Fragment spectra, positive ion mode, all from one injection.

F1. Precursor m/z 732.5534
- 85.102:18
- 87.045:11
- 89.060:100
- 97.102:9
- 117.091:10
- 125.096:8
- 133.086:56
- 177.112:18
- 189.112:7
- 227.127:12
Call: Candidate ion formulas, none certain: C40H79NO8P+, score 0.85. If right, neutral C40H78NO8P, [M+H]+. Assuming C40H79NO8P+: fragments: 227.127 C12H19O4+, 189.112 C9H17O4+, 117.091 C6H13O2+, 97.102 C7H13+, 87.045 C4H7O2+, 85.102 C6H13+. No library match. Retention 5.5 min.

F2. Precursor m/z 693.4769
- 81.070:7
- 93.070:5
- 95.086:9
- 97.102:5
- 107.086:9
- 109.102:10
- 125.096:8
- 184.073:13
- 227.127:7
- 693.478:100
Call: Fragments with one fitting formula: 109.102 C8H13+, 107.086 C8H11+, 97.102 C7H13+, 95.086 C7H11+, 93.070 C7H9+, 81.070 C6H9+. Formula: undetermined. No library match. Retention 5.5 min.

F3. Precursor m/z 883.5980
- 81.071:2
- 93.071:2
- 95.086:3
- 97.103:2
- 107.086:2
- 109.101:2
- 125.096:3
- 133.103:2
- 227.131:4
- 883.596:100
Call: Best ion formula, uncertain: C43H88NaO16+. Another ion of the same compound would help confirm this. Retention 5.5 min.

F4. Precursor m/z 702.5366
- 85.102:23 C6H13+
- 87.045:10 C4H7O2+
- 89.060:100 C4H9O2+
- 90.063:5
- 97.102:5 C7H13+
- 117.091:9 C6H13O2+
- 133.086:66 C6H13O3+
- 134.089:5
- 177.112:22 C8H17O4+
- 221.138:5 C10H21O5+
Call: Ion C35H76NO12+, likely [M+NH4]+ of C35H72O12; structure open. Class: Organooxygen compounds. Confidence 0.80. Retention 5.5 min.
Ranked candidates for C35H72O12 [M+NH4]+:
CCCCCCCCCCCCCOCCOCCOCCOCCOCCOCCOCCOCCOCCOCCOCCO: 47%
CC(C)CCCCCCCCCCOCCOCCOCCOCCOCCOCCOCCOCCOCCOCCOCCO: 4%
none of these: 49%

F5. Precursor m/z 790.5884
- 85.102:23 C6H13+
- 87.045:15 C4H7O2+
- 89.060:100 C4H9O2+
- 99.117:4 C7H15+
- 117.091:12 C6H13O2+
- 133.086:65 C6H13O3+
- 134.089:4
- 177.112:22 C8H17O4+
- 183.211:4 C13H27+
- 221.138:5 C10H21O5+
Call: Ion C39H84NO14+, likely [M+NH4]+ of C39H80O14; structure open. Confidence 0.84. Retention 5.5 min.
Ranked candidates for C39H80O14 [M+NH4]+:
CCCCCCCCCCCCCOCCOCCOCCOCCOCCOCCOCCOCCOCCOCCOCCOCCOCCO: 45%
CC(C)CCCCCCCCCCOCCOCCOCCOCCOCCOCCOCCOCCOCCOCCOCCOCCOCCO: 5%
none of these: 50%

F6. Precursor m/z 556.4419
- 85.102:18 C6H13+
- 87.045:5 C4H7O2+
- 89.060:100 C4H9O2+
- 97.102:6 C7H13+
- 117.091:7 C6H13O2+
- 133.086:56 C6H13O3+
- 177.112:19 C8H17O4+
- 227.127:5 C12H19O4+
- 257.247:7 C16H33O2+
- 539.415:9 C28H59O9+
Call: Tentatively Octaethylene glycol monododecyl ether, CCCCCCCCCCCCOCCOCCOCCOCCOCCOCCOCCOCCO or a related isomer (C28H58O9, [M+NH4]+). Class: Organooxygen compounds. Confidence 0.57. Retention 5.5 min.
Ranked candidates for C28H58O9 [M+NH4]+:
Octaethylene glycol monododecyl ether, CCCCCCCCCCCCOCCOCCOCCOCCOCCOCCOCCOCCO: 57%
none of these: 43%

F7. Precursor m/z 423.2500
- 89.060:3
- 134.984:3
- 152.995:19 C3H6O5P+
- 162.979:19 C4H4O5P+
- 180.989:100 C4H6O6P+
- 181.993:5
- 199.000:5 C4H8O7P+
- 237.052:13 C8H14O6P+
- 293.115:4
- 311.125:4
Call: Likely dibutyl 2-dibutoxyphosphorylbutanedioate, CCCCOC(=O)CC(C(=O)OCCCC)P(=O)(OCCCC)OCCCC (C20H39O7P, [M+H]+). Confidence 0.75. Retention 5.5 min.
Ranked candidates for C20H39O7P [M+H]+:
dibutyl 2-dibutoxyphosphorylbutanedioate, CCCCOC(=O)CC(C(=O)OCCCC)P(=O)(OCCCC)OCCCC: 75%
none of these: 25%

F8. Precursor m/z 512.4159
- 85.102:17 C6H13+
- 87.045:6 C4H7O2+
- 89.060:100 C4H9O2+
- 97.102:6 C7H13+
- 117.091:8 C6H13O2+
- 133.086:58 C6H13O3+
- 177.112:17 C8H17O4+
- 257.247:7 C16H33O2+
- 327.201:8 C14H31O8+
- 495.389:13 C26H55O8+
Call: Tentatively Dodecylheptaglycol, CCCCCCCCCCCCOCCOCCOCCOCCOCCOCCOCCO or a related isomer (C26H54O8, [M+NH4]+). Confidence 0.70. Retention 5.5 min.
Ranked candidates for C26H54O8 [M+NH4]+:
Dodecylheptaglycol, CCCCCCCCCCCCOCCOCCOCCOCCOCCOCCOCCO: 70%
none of these: 30%

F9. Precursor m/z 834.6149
- 85.102:20 C6H13+
- 87.045:17 C4H7O2+
- 89.060:100 C4H9O2+
- 90.063:4
- 117.091:12 C6H13O2+
- 131.070:5 C6H11O3+
- 133.086:60 C6H13O3+
- 177.112:20 C8H17O4+
- 183.211:4
- 271.263:4
Call: Tentatively CCCCCCCCCCCCCOCCOCCOCCOCCOCCOCCOCCOCCOCCOCCOCCOCCOCCOCCO or a related isomer (C41H84O15, [M+NH4]+). Class: Organooxygen compounds. Confidence 0.51. Retention 5.5 min.
Ranked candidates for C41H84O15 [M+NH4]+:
CCCCCCCCCCCCCOCCOCCOCCOCCOCCOCCOCCOCCOCCOCCOCCOCCOCCOCCO: 37%
CC(C)CCCCCCCCCCOCCOCCOCCOCCOCCOCCOCCOCCOCCOCCOCCOCCOCCOCCO: 5%
none of these: 58%

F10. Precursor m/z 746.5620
- 85.102:21 C6H13+
- 87.045:12 C4H7O2+
- 89.060:100 C4H9O2+
- 90.063:4
- 117.091:10 C6H13O2+
- 133.086:59 C6H13O3+
- 177.112:21 C8H17O4+
- 221.138:4 C10H21O5+
- 271.263:4 C17H35O2+
- 445.232:6
Call: Tentatively CCCCCCCCCCCCCOCCOCCOCCOCCOCCOCCOCCOCCOCCOCCOCCOCCO or a related isomer (C37H76O13, [M+NH4]+). Confidence 0.51. Retention 5.6 min.
Ranked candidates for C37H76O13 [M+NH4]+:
CCCCCCCCCCCCCOCCOCCOCCOCCOCCOCCOCCOCCOCCOCCOCCOCCO: 37%
CC(C)CCCCCCCCCCOCCOCCOCCOCCOCCOCCOCCOCCOCCOCCOCCOCCO: 4%
none of these: 59%

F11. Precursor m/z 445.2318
- 179.068:17 C8H12NaO3+
- 207.065:8 C11H11O4+
- 259.034:16 C8H13NaO6P+
- 287.101:5 C11H21NaO5P+
- 315.096:19 C12H21NaO6P+
- 333.107:6 C12H23NaO7P+
- 343.164:7 C15H29NaO5P+
- 371.159:5 C16H29NaO6P+
- 389.170:21 C16H31NaO7P+
- 445.233:100 C20H39NaO7P+ (precursor)
Call: Tentatively dibutyl 2-dibutoxyphosphorylbutanedioate, CCCCOC(=O)CC(C(=O)OCCCC)P(=O)(OCCCC)OCCCC (C20H39O7P, [M+Na]+). Confidence 0.51. Retention 5.6 min.
Ranked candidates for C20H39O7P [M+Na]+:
dibutyl 2-dibutoxyphosphorylbutanedioate, CCCCOC(=O)CC(C(=O)OCCCC)P(=O)(OCCCC)OCCCC: 51%
CC(C)COC(=O)CC(C(=O)OCC(C)C)P(=O)(OCC(C)C)OCC(C)C (in silico): 6%
none of these: 43%

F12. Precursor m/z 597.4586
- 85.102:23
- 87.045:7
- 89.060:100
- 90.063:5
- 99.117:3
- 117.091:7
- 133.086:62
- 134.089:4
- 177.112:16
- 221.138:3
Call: Fragments with one fitting formula: 133.086 C6H13O3+, 117.091 C6H13O2+, 89.060 C4H9O2+, 87.045 C4H7O2+, 85.102 C6H13+. Commonly read as 133.086 (polyethylene glycol unit), 89.060 (polyethylene glycol unit), though other structures fit. Candidate ion formulas, none certain: C31H65O10+, score 0.25. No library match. Retention 5.6 min.

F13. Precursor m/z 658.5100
- 85.102:23 C6H13+
- 87.045:9 C4H7O2+
- 89.060:100 C4H9O2+
- 90.064:5
- 117.091:8 C6H13O2+
- 133.086:67 C6H13O3+
- 177.112:21 C8H17O4+
- 183.211:5 C13H27+
- 221.138:5 C10H21O5+
- 641.483:6 C33H69O11+
Call: Tentatively C13-Alcohol-10-ethoxylate, CCCCCCCCCCCCCOCCOCCOCCOCCOCCOCCOCCOCCOCCOCCO or a related isomer (C33H68O11, [M+NH4]+). Class: Organooxygen compounds. Confidence 0.52. Retention 5.6 min.
Ranked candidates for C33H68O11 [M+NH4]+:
C13-Alcohol-10-ethoxylate, CCCCCCCCCCCCCOCCOCCOCCOCCOCCOCCOCCOCCOCCOCCO: 41%
CC(C)CCCCCCCCCCOCCOCCOCCOCCOCCOCCOCCOCCOCCOCCO: 5%
none of these: 54%

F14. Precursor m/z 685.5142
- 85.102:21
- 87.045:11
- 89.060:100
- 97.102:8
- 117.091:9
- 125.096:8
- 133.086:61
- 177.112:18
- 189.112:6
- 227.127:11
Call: Fragments with one fitting formula: 133.086 C6H13O3+, 117.091 C6H13O2+, 97.102 C7H13+, 89.060 C4H9O2+, 87.045 C4H7O2+, 85.102 C6H13+. Commonly read as 133.086 (polyethylene glycol unit), 89.060 (polyethylene glycol unit), though other structures fit. Formula: undetermined. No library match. Retention 5.6 min.

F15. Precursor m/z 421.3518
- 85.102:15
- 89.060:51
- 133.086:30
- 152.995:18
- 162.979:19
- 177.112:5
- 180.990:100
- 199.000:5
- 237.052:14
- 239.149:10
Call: Ion C23H49O6+, likely [M+H]+ of C23H48O6; structure open. Some main peaks are unassigned, so the spectrum may be mixed. Retention 5.6 min.

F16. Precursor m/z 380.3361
- 81.071:11
- 85.102:19 C6H13+
- 89.060:100
- 95.086:10 C7H11+
- 133.086:43
- 151.099:8
- 177.112:10
- 195.123:40 C8H19O5+
- 363.311:36 C20H43O5+
- 364.313:12
Call: Likely 3,6,9,12-Tetraoxatetracosan-1-ol, CCCCCCCCCCCCOCCOCCOCCOCCO or a close isomer (C20H42O5, [M+NH4]+). Class: Organooxygen compounds. Confidence 0.79. Retention 5.6 min.
Ranked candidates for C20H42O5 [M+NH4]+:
3,6,9,12-Tetraoxatetracosan-1-ol, CCCCCCCCCCCCOCCOCCOCCOCCO: 79%
2-[2-[2-[2-(3-methylundecoxy)ethoxy]ethoxy]ethoxy]ethanol, CCCCCCCCC(C)CCOCCOCCOCCOCCO: 6%
none of these: 15%

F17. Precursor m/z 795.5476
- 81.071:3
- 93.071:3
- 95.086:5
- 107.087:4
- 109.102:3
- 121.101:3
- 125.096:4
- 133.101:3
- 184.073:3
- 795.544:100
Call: Fragments with one fitting formula: 133.101 C10H13+, 109.102 C8H13+, 95.086 C7H11+, 81.071 C6H9+. Formula: undetermined. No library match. Retention 5.6 min.

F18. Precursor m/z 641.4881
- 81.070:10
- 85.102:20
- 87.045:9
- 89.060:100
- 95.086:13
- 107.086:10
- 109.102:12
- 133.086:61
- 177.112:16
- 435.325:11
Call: Fragments with one fitting formula: 133.086 C6H13O3+, 109.102 C8H13+, 107.086 C8H11+, 95.086 C7H11+, 89.060 C4H9O2+, 87.045 C4H7O2+, 85.102 C6H13+, 81.070 C6H9+. Commonly read as 133.086 (polyethylene glycol unit), 89.060 (polyethylene glycol unit), though other structures fit. Formula: undetermined. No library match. Retention 5.6 min.

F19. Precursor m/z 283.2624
- 81.070:82 C6H9+
- 83.086:75 C6H11+
- 95.086:100 C7H11+
- 97.102:68 C7H13+
- 109.101:66 C8H13+
- 121.101:58
- 135.117:62 C10H15+
- 149.134:45
- 247.242:48 C18H31+
- 283.263:50 C18H35O2+ (precursor)
Call: Ion C18H35O2+, likely [M+H]+ of C18H34O2; structure open. Class: Fatty Acyls. Confidence 0.87. Retention 5.6 min.

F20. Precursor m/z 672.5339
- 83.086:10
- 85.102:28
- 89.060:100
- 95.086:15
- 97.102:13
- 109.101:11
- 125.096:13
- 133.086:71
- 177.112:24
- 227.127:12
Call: Fragments with one fitting formula: 133.086 C6H13O3+, 109.101 C8H13+, 97.102 C7H13+, 95.086 C7H11+, 89.060 C4H9O2+, 85.102 C6H13+, 83.086 C6H11+. Commonly read as 133.086 (polyethylene glycol unit), 89.060 (polyethylene glycol unit), though other structures fit. Formula: undetermined. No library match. Retention 5.6 min.

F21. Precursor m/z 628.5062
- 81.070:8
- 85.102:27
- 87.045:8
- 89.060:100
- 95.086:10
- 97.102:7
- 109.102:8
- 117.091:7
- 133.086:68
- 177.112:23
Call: Fragments with one fitting formula: 133.086 C6H13O3+, 117.091 C6H13O2+, 109.102 C8H13+, 97.102 C7H13+, 95.086 C7H11+, 89.060 C4H9O2+, 87.045 C4H7O2+, 85.102 C6H13+, 81.070 C6H9+. Commonly read as 133.086 (polyethylene glycol unit), 89.060 (polyethylene glycol unit), though other structures fit. Formula: undetermined. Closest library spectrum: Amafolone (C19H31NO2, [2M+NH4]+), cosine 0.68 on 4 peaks; too weak to name it. Retention 5.6 min.

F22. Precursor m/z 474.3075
- 81.070:8 C6H9+
- 85.102:14 C6H13+
- 89.060:100 C4H9O2+
- 95.086:8 C7H11+
- 107.071:7 C4H11O3+
- 133.086:46 C6H13O3+
- 177.112:12 C8H17O4+
- 195.123:48 C8H19O5+
- 377.326:99 C21H45O5+
- 378.329:29
Call: Tentatively CCCCCCCCCCCCCOCCOCCOCCOCCOS(=O)(=O)O or a related isomer (C21H44O8S, [M+NH4]+). Class: Organic sulfuric acids and derivatives. Confidence 0.60. Retention 5.7 min.
Ranked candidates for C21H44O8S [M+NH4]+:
CCCCCCCCCCCCCOCCOCCOCCOCCOS(=O)(=O)O: 60%
none of these: 40%

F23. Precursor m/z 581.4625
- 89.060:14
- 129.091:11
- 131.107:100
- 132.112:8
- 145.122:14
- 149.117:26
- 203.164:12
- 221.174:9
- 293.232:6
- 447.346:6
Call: Candidate ion formulas, none certain: C31H65O9+, score 0.63. If right, neutral C31H64O9, [M+H]+. Assuming C31H65O9+: fragments: 293.232 C15H33O5+, 221.174 C11H25O4+, 203.164 C11H23O3+, 149.117 C7H17O3+, 145.122 C8H17O2+, 131.107 C7H15O2+, 129.091 C7H13O2+. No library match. Retention 5.7 min.

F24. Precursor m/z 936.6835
- 85.102:15 C6H13+
- 87.045:17 C4H7O2+
- 89.060:100 C4H9O2+
- 90.063:4
- 97.102:4 C7H13+
- 117.091:12 C6H13O2+
- 131.070:4 C6H11O3+
- 133.086:52 C6H13O3+
- 177.112:18 C8H17O4+
- 285.278:4
Call: Tentatively CCCCCCCCCCCCCCOCCOCCOCCOCCOCCOCCOCCOCCOCCOCCOCCOCCOCCOCCOCCOCCO or a related isomer (C46H94O17, [M+NH4]+). Class: Organooxygen compounds. Confidence 0.52. Retention 5.7 min.
Ranked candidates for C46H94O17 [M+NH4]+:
CCCCCCCCCCCCCCOCCOCCOCCOCCOCCOCCOCCOCCOCCOCCOCCOCCOCCOCCOCCOCCO: 41%
none of these: 59%

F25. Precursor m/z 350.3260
- 85.102:17 C6H13+
- 89.060:100
- 90.063:5
- 97.102:2
- 107.071:6 C4H11O3+
- 133.086:24
- 151.096:92 C6H15O4+
- 152.100:8
- 333.300:14 C19H41O4+
- 334.303:4
Call: Tentatively 2-[2-(2-tridecoxyethoxy)ethoxy]ethanol, CCCCCCCCCCCCCOCCOCCOCCO or a related isomer (C19H40O4, [M+NH4]+). Class: Organooxygen compounds. Confidence 0.56. Retention 5.7 min.
Ranked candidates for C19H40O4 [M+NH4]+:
2-[2-(2-tridecoxyethoxy)ethoxy]ethanol, CCCCCCCCCCCCCOCCOCCOCCO: 56%
2-[2-[2-(11-methyldodecoxy)ethoxy]ethoxy]ethanol, CC(C)CCCCCCCCCCOCCOCCOCCO: 7%
none of these: 37%

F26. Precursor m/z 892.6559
- 85.102:16 C6H13+
- 87.045:17 C4H7O2+
- 89.060:100 C4H9O2+
- 90.063:4
- 97.102:4 C7H13+
- 117.091:11 C6H13O2+
- 131.070:5 C6H11O3+
- 133.086:54 C6H13O3+
- 177.112:18 C8H17O4+
- 285.278:4 C18H37O2+
Call: Tentatively CCCCCCCCCCCCCCOCCOCCOCCOCCOCCOCCOCCOCCOCCOCCOCCOCCOCCOCCOCCO or a related isomer (C44H90O16, [M+NH4]+). Confidence 0.52. Retention 5.7 min.
Ranked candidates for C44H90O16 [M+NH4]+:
CCCCCCCCCCCCCCOCCOCCOCCOCCOCCOCCOCCOCCOCCOCCOCCOCCOCCOCCOCCO: 33%
none of these: 67%

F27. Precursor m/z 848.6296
- 85.102:15 C6H13+
- 87.045:14 C4H7O2+
- 89.060:100 C4H9O2+
- 90.064:4
- 97.102:5 C7H13+
- 117.091:11 C6H13O2+
- 131.070:4 C6H11O3+
- 133.086:55 C6H13O3+
- 177.112:17 C8H17O4+
- 285.279:5 C18H37O2+
Call: Ion C42H90NO15+, likely [M+NH4]+ of C42H86O15; structure open. Confidence 0.79. Retention 5.7 min.
Ranked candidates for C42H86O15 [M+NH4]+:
CCCCCCCCCCCCCCOCCOCCOCCOCCOCCOCCOCCOCCOCCOCCOCCOCCOCCOCCO: 47%
none of these: 53%

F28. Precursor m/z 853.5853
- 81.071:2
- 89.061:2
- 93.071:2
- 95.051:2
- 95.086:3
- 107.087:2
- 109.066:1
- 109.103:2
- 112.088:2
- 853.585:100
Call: Best ion formula, uncertain: C42H86NaO15+. Another ion of the same compound would help confirm this. Retention 5.7 min.

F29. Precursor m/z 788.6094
- 83.086:6 C6H11+
- 85.102:17 C6H13+
- 87.045:19 C4H7O2+
- 89.060:100 C4H9O2+
- 97.102:8 C7H13+
- 117.091:14 C6H13O2+
- 133.086:61 C6H13O3+
- 177.112:20 C8H17O4+
- 447.348:6
- 788.609:22 C40H86NO13+ (precursor)
Call: Tentatively CCCCCCCCCCCCCCCCOCCOCCOCCOCCOCCOCCOCCOCCOCCOCCOCCOCCO or a related isomer (C40H82O13, [M+NH4]+). Class: Organooxygen compounds. Confidence 0.52. Retention 5.7 min.
Ranked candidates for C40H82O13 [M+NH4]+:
CCCCCCCCCCCCCCCCOCCOCCOCCOCCOCCOCCOCCOCCOCCOCCOCCOCCO: 38%
CCCCCCCCC(CCCCCC)COCCOCCOCCOCCOCCOCCOCCOCCOCCOCCOCCOCCO: 5%
CCCCCCCCCCCCC(CC)COCCOCCOCCOCCOCCOCCOCCOCCOCCOCCOCCOCCO: 4%
none of these: 53%

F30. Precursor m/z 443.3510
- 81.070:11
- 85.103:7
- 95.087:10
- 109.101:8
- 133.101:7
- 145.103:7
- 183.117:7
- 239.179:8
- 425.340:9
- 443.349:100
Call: Neutral losses: H2O to 425.340. Fragments with one fitting formula: 133.101 C10H13+, 109.101 C8H13+, 81.070 C6H9+. Formula: undetermined. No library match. Retention 5.7 min.

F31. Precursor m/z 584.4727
- 85.102:17 C6H13+
- 87.045:5 C4H7O2+
- 89.060:100 C4H9O2+
- 97.102:5 C7H13+
- 117.091:6 C6H13O2+
- 133.086:58 C6H13O3+
- 177.112:20 C8H17O4+
- 285.278:6 C18H37O2+
- 371.227:7 C16H35O9+
- 567.446:9 C30H63O9+
Call: Tentatively CCCCCCCCCCCCCCOCCOCCOCCOCCOCCOCCOCCOCCO or a related isomer (C30H62O9, [M+NH4]+). Class: Organooxygen compounds. Confidence 0.65. Retention 5.8 min.
Ranked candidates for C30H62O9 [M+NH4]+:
CCCCCCCCCCCCCCOCCOCCOCCOCCOCCOCCOCCOCCO: 65%
none of these: 35%

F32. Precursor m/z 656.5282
- 85.102:17 C6H13+
- 87.045:17 C4H7O2+
- 89.060:100
- 97.102:7 C7H13+
- 117.091:8 C6H13O2+
- 133.086:65
- 177.112:22
- 576.414:6
- 611.474:7 C32H67O10+
- 656.531:27 C34H74NO10+ (precursor)
Call: Tentatively CCCCCCCCCCCCCCCCOCCOCCOCCOCCOCCOCCOCCOCCOCCO or a related isomer (C34H70O10, [M+NH4]+). Class: Organooxygen compounds. Confidence 0.52. Retention 5.8 min.
Ranked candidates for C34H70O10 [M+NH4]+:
CCCCCCCCCCCCCCCCOCCOCCOCCOCCOCCOCCOCCOCCOCCO: 43%
none of these: 57%

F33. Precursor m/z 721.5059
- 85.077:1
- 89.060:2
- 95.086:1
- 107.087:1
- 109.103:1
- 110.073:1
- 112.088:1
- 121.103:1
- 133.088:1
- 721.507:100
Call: The ion is C36H74NaO12+. Another ion of the same compound would help confirm this. Retention 5.8 min.

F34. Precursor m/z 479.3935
- 85.102:15 C6H13+
- 87.045:4
- 89.060:100
- 90.064:5
- 97.102:4
- 133.086:51
- 177.112:11
- 239.149:12 C10H23O6+
- 283.175:4 C12H27O7+
- 435.368:16 C24H51O6+
Call: Tentatively 3,6,9,12,15,18-Hexaoxadotriacontan-1-ol, CCCCCCCCCCCCCCOCCOCCOCCOCCOCCOCCO or a related isomer (C26H54O7, [M+H]+). Class: Organooxygen compounds. Confidence 0.57. Retention 5.8 min.
Ranked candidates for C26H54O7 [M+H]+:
3,6,9,12,15,18-Hexaoxadotriacontan-1-ol, CCCCCCCCCCCCCCOCCOCCOCCOCCOCCOCCO: 57%
none of these: 43%

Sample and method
Species: Homo sapiens
MS platform: Q Exactive
Preparation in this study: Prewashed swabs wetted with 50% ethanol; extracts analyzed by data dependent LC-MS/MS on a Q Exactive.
Extract: 50% ethanol swab
Material: skin and surface swab
Dataset: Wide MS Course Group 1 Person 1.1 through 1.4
